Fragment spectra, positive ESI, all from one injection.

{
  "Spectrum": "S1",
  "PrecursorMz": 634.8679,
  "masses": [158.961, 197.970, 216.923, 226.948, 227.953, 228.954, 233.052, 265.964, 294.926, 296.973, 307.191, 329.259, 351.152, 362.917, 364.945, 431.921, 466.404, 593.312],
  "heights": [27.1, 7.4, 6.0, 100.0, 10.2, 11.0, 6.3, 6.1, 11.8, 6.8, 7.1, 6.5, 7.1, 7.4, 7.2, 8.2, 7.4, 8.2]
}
Likely inorganic or metal-containing ion. Eluted at 11.0 min.

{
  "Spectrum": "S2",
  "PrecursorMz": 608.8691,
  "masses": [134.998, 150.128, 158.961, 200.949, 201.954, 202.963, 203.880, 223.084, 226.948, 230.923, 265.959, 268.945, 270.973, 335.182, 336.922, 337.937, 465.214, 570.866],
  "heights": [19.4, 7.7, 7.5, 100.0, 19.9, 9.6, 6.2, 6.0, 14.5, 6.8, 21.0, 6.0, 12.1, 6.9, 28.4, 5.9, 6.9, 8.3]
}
Likely inorganic or metal-containing ion. Eluted at 11.0 min.

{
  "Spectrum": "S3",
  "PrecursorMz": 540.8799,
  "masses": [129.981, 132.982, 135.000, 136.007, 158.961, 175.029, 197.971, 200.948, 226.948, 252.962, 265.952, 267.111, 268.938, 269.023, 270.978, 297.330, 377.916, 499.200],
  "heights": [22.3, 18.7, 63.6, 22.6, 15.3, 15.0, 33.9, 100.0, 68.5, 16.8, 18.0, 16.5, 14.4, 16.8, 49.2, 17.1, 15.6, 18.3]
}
Likely inorganic or metal-containing ion. Eluted at 11.0 min.

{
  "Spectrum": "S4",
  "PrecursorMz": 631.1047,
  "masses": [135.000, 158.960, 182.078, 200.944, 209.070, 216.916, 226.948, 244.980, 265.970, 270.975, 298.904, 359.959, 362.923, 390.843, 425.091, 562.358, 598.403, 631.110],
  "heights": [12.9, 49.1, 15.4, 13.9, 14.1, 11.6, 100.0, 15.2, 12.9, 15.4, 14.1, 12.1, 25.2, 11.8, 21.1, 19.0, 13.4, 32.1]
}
Likely inorganic or metal-containing ion. Eluted at 11.1 min.

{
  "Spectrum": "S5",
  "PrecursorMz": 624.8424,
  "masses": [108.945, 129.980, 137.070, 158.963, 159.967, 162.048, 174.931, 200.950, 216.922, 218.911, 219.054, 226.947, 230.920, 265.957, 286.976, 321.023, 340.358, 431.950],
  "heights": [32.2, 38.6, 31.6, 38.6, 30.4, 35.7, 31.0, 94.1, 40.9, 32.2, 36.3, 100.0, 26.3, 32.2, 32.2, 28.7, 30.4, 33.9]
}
Likely inorganic or metal-containing ion. Eluted at 11.2 min.

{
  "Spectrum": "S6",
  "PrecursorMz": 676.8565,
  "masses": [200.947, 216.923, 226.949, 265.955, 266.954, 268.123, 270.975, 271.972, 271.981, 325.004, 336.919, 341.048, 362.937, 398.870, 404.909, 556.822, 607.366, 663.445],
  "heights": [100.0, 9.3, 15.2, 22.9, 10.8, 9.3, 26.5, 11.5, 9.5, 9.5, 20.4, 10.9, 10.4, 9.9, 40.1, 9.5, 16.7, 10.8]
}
Likely inorganic or metal-containing ion. Eluted at 11.3 min.

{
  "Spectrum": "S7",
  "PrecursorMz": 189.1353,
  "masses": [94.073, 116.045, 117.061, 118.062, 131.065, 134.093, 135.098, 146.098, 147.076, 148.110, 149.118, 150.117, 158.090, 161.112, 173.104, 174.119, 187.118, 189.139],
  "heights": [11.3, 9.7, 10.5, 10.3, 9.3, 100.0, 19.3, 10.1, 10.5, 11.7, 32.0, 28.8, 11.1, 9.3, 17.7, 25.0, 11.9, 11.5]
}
No confident formula. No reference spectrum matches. Eluted at 11.3 min.

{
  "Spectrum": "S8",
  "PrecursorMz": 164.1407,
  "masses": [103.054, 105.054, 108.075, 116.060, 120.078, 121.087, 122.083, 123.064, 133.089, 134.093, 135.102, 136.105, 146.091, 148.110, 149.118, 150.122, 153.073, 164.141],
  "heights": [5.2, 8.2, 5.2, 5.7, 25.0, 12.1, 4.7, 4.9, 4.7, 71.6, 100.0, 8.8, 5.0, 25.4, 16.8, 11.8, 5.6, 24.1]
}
Candidate ion formulas, none certain: C6H18N3O2+ (38% of fragment height). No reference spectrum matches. Eluted at 11.3 min.

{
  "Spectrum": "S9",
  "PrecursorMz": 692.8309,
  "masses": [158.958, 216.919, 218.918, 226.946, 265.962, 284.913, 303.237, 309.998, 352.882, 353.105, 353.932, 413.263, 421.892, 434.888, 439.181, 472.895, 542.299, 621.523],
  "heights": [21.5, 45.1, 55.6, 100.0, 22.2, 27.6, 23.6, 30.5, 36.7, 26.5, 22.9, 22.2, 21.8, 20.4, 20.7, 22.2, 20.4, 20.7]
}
Likely inorganic or metal-containing ion. Eluted at 11.4 min.

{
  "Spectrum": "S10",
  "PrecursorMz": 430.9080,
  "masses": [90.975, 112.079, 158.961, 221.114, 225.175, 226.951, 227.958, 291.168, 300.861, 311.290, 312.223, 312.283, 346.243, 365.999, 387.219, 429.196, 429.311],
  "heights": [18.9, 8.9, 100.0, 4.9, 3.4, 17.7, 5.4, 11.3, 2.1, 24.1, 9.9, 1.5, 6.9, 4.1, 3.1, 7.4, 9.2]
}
Likely inorganic or metal-containing ion. Eluted at 11.5 min.

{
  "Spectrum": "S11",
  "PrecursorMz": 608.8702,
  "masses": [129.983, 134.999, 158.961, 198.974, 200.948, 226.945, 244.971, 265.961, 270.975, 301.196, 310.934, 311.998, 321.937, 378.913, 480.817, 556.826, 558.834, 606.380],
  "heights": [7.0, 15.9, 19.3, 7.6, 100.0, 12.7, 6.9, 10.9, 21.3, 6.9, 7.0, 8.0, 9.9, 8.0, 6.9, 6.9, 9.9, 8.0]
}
Likely inorganic or metal-containing ion. Eluted at 11.5 min.

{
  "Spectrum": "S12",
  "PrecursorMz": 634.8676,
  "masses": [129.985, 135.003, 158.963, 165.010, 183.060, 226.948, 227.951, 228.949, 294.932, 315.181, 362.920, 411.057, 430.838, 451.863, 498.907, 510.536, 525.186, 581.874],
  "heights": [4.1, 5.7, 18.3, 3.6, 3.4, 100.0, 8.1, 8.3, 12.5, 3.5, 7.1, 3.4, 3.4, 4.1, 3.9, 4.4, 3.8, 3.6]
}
Likely inorganic or metal-containing ion. Eluted at 11.5 min.

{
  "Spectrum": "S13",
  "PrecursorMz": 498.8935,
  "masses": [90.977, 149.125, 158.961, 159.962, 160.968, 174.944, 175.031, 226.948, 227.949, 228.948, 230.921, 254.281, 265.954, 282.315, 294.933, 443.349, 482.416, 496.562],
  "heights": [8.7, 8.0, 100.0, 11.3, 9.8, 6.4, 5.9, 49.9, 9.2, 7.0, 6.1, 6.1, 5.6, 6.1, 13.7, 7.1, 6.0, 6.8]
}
Likely inorganic or metal-containing ion. Eluted at 11.5 min.

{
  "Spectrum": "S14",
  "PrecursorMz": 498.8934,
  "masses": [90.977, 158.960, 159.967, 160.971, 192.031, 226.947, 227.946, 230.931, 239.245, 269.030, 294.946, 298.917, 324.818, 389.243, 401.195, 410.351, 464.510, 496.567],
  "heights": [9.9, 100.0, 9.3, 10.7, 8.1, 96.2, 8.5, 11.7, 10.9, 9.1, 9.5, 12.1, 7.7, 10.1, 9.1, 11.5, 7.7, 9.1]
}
Likely inorganic or metal-containing ion. Eluted at 11.6 min.

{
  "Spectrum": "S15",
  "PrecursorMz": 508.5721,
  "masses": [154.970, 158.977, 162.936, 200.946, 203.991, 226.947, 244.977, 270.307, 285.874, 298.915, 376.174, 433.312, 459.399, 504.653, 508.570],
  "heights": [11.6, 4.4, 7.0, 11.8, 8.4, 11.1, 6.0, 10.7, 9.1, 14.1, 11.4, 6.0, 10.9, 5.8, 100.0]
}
Likely inorganic or metal-containing ion. Eluted at 11.7 min.

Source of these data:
MS platform: maXis
Sample metadata: run type: blank
Study: CF sinusitis samples
Tags: cystic fibrosis, sinusitis, sputum
